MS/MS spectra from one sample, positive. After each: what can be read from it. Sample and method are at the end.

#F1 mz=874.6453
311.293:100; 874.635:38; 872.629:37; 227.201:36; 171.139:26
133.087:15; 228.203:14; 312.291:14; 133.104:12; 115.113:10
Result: Small ions: 171.139 C10H19O2+, 115.113 C7H15O+. Formula: undetermined. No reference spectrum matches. RT 8.3 min.

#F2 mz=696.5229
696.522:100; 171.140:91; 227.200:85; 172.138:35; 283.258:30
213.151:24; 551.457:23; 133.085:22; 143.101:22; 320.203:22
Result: Formula: undetermined. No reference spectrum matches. RT 8.5 min.

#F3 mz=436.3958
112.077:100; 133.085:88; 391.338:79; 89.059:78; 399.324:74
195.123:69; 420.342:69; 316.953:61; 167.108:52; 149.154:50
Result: Neutral losses: C2H7N to 391.338. Ion formula probably C24H54NO5+. A better scan would help confirm this. Some main peaks are unassigned, so the spectrum may be mixed. RT 8.2 min.

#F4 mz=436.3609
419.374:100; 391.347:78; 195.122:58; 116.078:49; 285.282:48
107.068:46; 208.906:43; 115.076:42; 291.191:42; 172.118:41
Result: Formula: undetermined. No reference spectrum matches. RT 8.1 min.

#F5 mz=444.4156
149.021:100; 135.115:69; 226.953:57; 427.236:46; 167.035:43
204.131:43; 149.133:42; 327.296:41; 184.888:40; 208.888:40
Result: Small ions: 149.133 C11H17+. Formula: undetermined. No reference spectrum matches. RT 9.6 min.

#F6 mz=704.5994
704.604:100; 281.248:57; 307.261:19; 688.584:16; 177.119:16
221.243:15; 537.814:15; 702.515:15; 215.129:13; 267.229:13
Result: Formula candidates: C47H78NO3+ (score 0.22, explains 52%); C40H82NO8+ (score 0.11, explains 52%). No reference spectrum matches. RT 9.7 min.

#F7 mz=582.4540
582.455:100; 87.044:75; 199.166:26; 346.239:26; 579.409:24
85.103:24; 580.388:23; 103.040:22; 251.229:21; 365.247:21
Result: Small ions: 87.044 C4H7O2+. Formula: undetermined. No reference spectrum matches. RT 8.1 min.

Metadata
Source: Homo sapiens
Acquired on: maXis
Method: C18 positive ESI, maXis Q-TOF
Material: skin swab, Arm
Clinical group: healthy
Treatment: personal products resumed
Time: week 8
Title: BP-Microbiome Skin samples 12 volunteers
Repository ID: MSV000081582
